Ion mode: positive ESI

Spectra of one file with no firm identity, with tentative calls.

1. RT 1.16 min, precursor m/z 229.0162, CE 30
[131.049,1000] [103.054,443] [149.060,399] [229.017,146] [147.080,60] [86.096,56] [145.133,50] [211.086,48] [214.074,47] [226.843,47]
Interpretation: Mass differences fit SO3 to 149.060. Formula candidates: C9H9O5S+ 0.74. Top candidate: [M+H]+ of C9H8O5S. Assuming C9H9O5S+: peaks explained: 149.060 C9H9O2+, 131.049 C9H7O+, 103.054 C8H7+.

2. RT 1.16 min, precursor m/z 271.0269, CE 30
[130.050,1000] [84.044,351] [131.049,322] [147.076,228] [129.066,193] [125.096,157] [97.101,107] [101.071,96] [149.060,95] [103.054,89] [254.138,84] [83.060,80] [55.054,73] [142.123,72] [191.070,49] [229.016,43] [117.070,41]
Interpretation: The ion is C11H11O6S+. This ion alone may not settle the call. Some main peaks are unassigned, so the spectrum may be mixed.

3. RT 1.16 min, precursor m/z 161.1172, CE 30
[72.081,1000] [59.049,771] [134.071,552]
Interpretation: Ion formula probably C8H17O3+.

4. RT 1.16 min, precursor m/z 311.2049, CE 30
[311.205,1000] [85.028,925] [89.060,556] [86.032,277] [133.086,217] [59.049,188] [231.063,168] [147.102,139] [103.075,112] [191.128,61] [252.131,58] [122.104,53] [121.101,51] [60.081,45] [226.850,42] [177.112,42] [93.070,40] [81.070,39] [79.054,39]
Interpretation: Ion formula probably C17H28NO4+. What was isolated is the M+1 isotope of that ion.

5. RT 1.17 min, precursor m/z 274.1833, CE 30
[85.028,1000](C4H5O2+ (C10H23NS lost)) [215.128,130] [257.157,115](C14H25O2S+ (NH3 lost)) [85.101,66](C6H13+ (C8H15NO2S lost)) [60.081,53](C3H10N+) [95.086,42](C7H11+ (C7H17NO2S lost))
Interpretation: Ion formula probably C14H28NO2S+. The call may need more than this one scan.

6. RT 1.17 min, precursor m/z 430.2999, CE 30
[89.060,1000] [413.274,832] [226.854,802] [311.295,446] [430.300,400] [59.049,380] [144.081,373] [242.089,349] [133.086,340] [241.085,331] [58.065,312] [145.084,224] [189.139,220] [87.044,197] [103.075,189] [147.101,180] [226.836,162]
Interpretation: Mass differences fit NH3 to 413.274. Fragments with one fitting formula: 147.101 C7H15O3+, 144.081 C10H10N+, 133.086 C6H13O3+, 103.075 C5H11O2+, 89.060 C4H9O2+, 87.044 C4H7O2+, 59.049 C3H7O+, 58.065 C3H8N+. Possible markers: 133.086 (polyethylene glycol unit), 89.060 (polyethylene glycol unit).

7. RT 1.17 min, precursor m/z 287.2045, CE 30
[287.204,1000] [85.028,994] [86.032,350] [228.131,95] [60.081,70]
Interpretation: The ion is C15H28NO4+. Class: Fatty Acyls. What was isolated is the M+1 isotope of that ion.

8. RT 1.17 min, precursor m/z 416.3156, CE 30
[416.316,1000](C26H42NO3+ precursor) [76.039,103](C2H6NO2+) [149.023,47](C8H5O3+) [89.060,44] [341.284,44](C24H37O+ (C2H5NO2 lost)) [323.273,43](C24H35+ (C2H7NO3 lost)) [119.085,34](C9H11+) [98.096,31](C6H12N+) [103.039,26](C4H7O3+) [85.065,26](C5H9O+) [81.070,24](C6H9+) [135.117,22](C10H15+) [133.086,22] [107.085,22](C8H11+) [103.075,22](C5H11O2+) [59.049,21](C3H7O+) [95.086,21](C7H11+) [99.044,21](C5H7O2+) [223.097,20] [85.028,20](C4H5O2+) [149.132,15](C11H17+) [399.222,15]
Interpretation: [M+H-H2O]+ of C26H43NO4; best candidate, uncertain: Glycolithocholic acid, CC(CCC(=O)NCC(=O)O)C1CCC2C3CCC4CC(O)CCC4(C)C3CCC12C. Class: Steroids and steroid derivatives.
Ranked candidates: Glycolithocholic acid, CC(CCC(=O)NCC(=O)O)C1CCC2C3CCC4CC(O)CCC4(C)C3CCC12C as [M+H-H2O]+ (0.63); CC(CCC(=O)O)C1CCC2C3CCC4CC(NCC(=O)O)CCC4(C)C3CCC12C as [M+H-H2O]+ (0.12); CC(CCC(=O)NCC(=O)O)C1CCC2C3CCC4CC=CCC4(C)C3CCC12C as [M+H]+ (in silico) (0.03); CC(CCC(=O)O)C1CCC2C3CCC4CC(OC(=O)CN)CCC4(C)C3CCC12C as [M+H-H2O]+ (0.03); other (0.19)

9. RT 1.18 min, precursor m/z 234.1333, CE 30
[104.071,1000](C4H10NO2+ (C6H10O3 lost)) [234.134,479](C10H20NO5+ precursor) [188.107,295] [216.102,139] [217.125,131] [216.122,110](C10H18NO4+ (H2O lost)) [202.107,107](C9H16NO4+ (CH4O lost)) [97.101,83](C7H13+ (C3H7NO5 lost)) [88.039,79](C3H6NO2+ (C7H14O3 lost)) [125.096,78](C8H13O+ (C2H7NO4 lost)) [72.044,69](C3H6NO+ (C7H14O4 lost)) [184.097,61](C9H14NO3+ (CH6O2 lost)) [130.050,56](C5H8NO3+ (C5H12O2 lost)) [85.065,55](C5H9O+ (C5H11NO4 lost)) [124.076,50](C7H10NO+ (C3H10O4 lost)) [115.058,44]
Interpretation: [M+H]+ of C10H19NO5; best candidate, uncertain: Methyl pantothenate, COC(=O)CCNC(=O)C(O)C(C)(C)CO.
Ranked candidates for C10H19NO5 [M+H]+: Methyl pantothenate, COC(=O)CCNC(=O)C(O)C(C)(C)CO (0.61); other (0.39)

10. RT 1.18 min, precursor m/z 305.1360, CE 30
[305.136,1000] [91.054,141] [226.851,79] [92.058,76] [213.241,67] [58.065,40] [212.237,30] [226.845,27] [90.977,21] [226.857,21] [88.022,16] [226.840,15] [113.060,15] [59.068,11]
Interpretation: The ion is C12H26KO6+. This ion alone may not settle the call.

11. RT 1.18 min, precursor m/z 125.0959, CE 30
[125.096,1000](C8H13O+ precursor) [69.034,434](C4H5O+ (C4H8 lost)) [82.065,328] [55.054,197](C4H7+ (C4H6O lost)) [55.018,154](C3H3O+ (C5H10 lost)) [83.049,118](C5H7O+ (C3H6 lost)) [107.060,97] [79.054,86](C6H7+ (C2H6O lost)) [97.076,80] [43.018,76](C2H3O+ (C6H10 lost)) [107.086,75](C8H11+ (H2O lost)) [69.070,66](C5H9+ (C3H4O lost)) [97.101,59](C7H13+ (CO lost)) [97.065,53](C6H9O+ (C2H4 lost)) [81.070,52](C6H9+ (C2H4O lost)) [96.068,40] [83.086,35](C6H11+ (C2H2O lost)) [83.060,29] [97.028,27] [80.050,25] [108.044,25]
Interpretation: Ion C8H13O+, likely [M+H]+ of C8H12O; structure open.

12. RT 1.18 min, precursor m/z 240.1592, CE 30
[240.159,1000](C13H22NO3+ precursor) [222.149,304](C13H20NO2+ (H2O lost)) [135.100,269] [110.060,198](C6H8NO+ (C7H14O2 lost)) [194.154,118](C12H20NO+ (CH2O2 lost)) [134.096,107](C9H12N+ (C4H10O3 lost)) [198.132,66] [204.138,50](C13H18NO+ (2 H2O lost)) [96.044,42](C5H6NO+ (C8H16O2 lost)) [81.070,40](C6H9+ (C7H13NO3 lost)) [226.854,32] [95.086,31](C7H11+ (C6H11NO3 lost)) [98.060,27](C5H8NO+ (C8H14O2 lost)) [212.164,24](C12H22NO2+ (CO lost)) [124.076,24](C7H10NO+ (C6H12O2 lost)) [109.101,23](C8H13+ (C5H9NO3 lost)) [84.081,23](C5H10N+ (C8H12O3 lost)) [107.085,22](C8H11+ (C5H11NO3 lost)) [176.143,19](C12H18N+ (CH2O2 + H2O lost)) [85.084,19] [166.159,18](C11H20N+ (C2H2O3 lost)) [93.070,18](C7H9+ (C6H13NO3 lost))
Interpretation: Ion C13H22NO3+, likely [M+H]+ of C13H21NO3; structure open.

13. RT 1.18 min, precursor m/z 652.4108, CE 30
[652.411,1000](C28H62NO15+ precursor) [89.060,625](C4H9O2+ (piece *CCOCCO)) [635.384,431](C28H59O15+ (NH3 lost)) [133.086,309](C6H13O3+ (piece *CCOCCOCCO)) [226.856,155] [226.841,128] [87.044,114](C4H7O2+)
Interpretation: Likely HO-PEG14-OH, OCCOCCOCCOCCOCCOCCOCCOCCOCCOCCOCCOCCOCCOCCO (C28H58O15, [M+NH4]+). Class: Organooxygen compounds.
Ranked candidates for C28H58O15 [M+NH4]+: HO-PEG14-OH, OCCOCCOCCOCCOCCOCCOCCOCCOCCOCCOCCOCCOCCOCCO (0.72); other (0.28)

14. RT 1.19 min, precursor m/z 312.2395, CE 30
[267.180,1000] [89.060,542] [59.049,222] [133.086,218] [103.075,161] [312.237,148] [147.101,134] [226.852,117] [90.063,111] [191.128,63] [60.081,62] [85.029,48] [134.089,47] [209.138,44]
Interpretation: Fragments with one fitting formula: 103.075 C5H11O2+, 89.060 C4H9O2+, 60.081 C3H10N+, 59.049 C3H7O+. Possible markers: 89.060 (polyethylene glycol unit).

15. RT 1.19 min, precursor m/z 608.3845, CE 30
[608.385,1000](C26H58NO14+ precursor) [89.060,683](C4H9O2+ (piece *CCOCCO)) [591.358,397](C26H55O14+ (NH3 lost)) [133.086,276](C6H13O3+ (piece *CCOCCOCCO)) [226.853,262] [226.851,134] [87.044,101](C4H7O2+) [496.269,74] [226.836,58] [177.112,49](C8H17O4+ (piece *CCOCCOCCOCCO))
Interpretation: Likely HO-PEG13-OH, OCCOCCOCCOCCOCCOCCOCCOCCOCCOCCOCCOCCOCCO (C26H54O14, [M+NH4]+). Class: Organooxygen compounds.
Ranked candidates for C26H54O14 [M+NH4]+: HO-PEG13-OH, OCCOCCOCCOCCOCCOCCOCCOCCOCCOCCOCCOCCOCCO (0.72); other (0.28)

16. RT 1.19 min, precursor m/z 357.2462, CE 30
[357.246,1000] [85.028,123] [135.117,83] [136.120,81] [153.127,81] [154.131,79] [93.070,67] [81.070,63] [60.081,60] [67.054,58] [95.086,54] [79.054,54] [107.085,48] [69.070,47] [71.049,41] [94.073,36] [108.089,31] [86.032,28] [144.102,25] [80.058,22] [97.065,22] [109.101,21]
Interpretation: Ion C19H34NO5+, likely [M+H]+ of C19H33NO5; structure open. What was isolated is the M+1 isotope of that ion.

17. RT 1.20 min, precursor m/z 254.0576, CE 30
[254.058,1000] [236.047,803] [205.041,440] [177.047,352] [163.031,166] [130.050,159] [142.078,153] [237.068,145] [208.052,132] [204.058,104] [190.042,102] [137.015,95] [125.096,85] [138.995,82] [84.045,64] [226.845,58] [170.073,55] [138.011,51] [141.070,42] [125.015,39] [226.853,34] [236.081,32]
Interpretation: Ion formula probably C13H13KNO2+. This ion alone may not settle the call.

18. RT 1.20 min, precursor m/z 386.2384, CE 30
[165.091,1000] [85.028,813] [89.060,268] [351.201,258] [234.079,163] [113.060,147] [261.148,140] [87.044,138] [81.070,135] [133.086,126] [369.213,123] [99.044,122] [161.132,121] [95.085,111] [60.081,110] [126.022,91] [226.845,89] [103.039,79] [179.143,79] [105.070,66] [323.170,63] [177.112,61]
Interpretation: Mass differences fit NH3 to 369.213, H2O + NH3 to 351.201. Formula candidates: C16H36NO9+ 0.81. Assuming C16H36NO9+: fragment formulas: 369.213 C16H33O9+, 351.201 C16H31O8+, 323.170 C14H27O8+, 179.143 C12H19O+, 177.112 C8H17O4+, 165.091 C10H13O2+, 161.132 C12H17+, 133.086 C6H13O3+, 113.060 C6H9O2+, 105.070 C8H9+, 103.039 C4H7O3+, 99.044 C5H7O2+, 95.085 C7H11+, 89.060 C4H9O2+, 87.044 C4H7O2+, 85.028 C4H5O2+, 81.070 C6H9+.

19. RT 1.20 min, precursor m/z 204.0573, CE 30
[204.057,1000](C12H11ClN+ precursor) [138.010,563](C7H5ClN+ (C5H6 lost)) [56.050,505](C3H6N+ (C9H5Cl lost)) [67.054,137](C5H7+ (C7H4ClN lost)) [83.060,132] [94.065,127](C6H8N+ (C6H3Cl lost)) [159.092,119] [187.087,106] [85.076,92] [146.060,42] [169.089,34] [111.055,33] [189.090,29] [168.081,29](C12H10N+ (HCl lost)) [173.071,28] [152.062,26] [104.049,25](C7H6N+ (C5H5Cl lost))
Interpretation: Ion C12H11ClN+, likely [M+H]+ of C12H10ClN; structure open.

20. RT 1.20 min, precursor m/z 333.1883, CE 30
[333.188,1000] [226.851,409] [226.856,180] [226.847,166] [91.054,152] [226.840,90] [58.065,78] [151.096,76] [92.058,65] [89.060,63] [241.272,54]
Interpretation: The ion is C14H30NaO7+. This ion alone may not settle the call.

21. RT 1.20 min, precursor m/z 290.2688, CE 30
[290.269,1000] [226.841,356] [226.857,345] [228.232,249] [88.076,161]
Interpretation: Ion formula probably C16H36NO3+.

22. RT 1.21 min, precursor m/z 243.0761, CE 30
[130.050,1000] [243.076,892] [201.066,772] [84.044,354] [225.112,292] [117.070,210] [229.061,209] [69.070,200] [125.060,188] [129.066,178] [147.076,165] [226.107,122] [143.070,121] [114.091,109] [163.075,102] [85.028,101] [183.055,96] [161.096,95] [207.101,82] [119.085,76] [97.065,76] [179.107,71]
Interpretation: Mass differences fit C2H2O to 201.066. Formula candidates: C13H11N2O3+ 0.58. Top candidate: [M+H]+ of C13H10N2O3. Assuming C13H11N2O3+: assigned ions: 229.061 C12H9N2O3+, 201.066 C11H9N2O2+, 183.055 C11H7N2O+, 117.070 C9H9+, 85.028 C4H5O2+, 84.044 C4H6NO+.
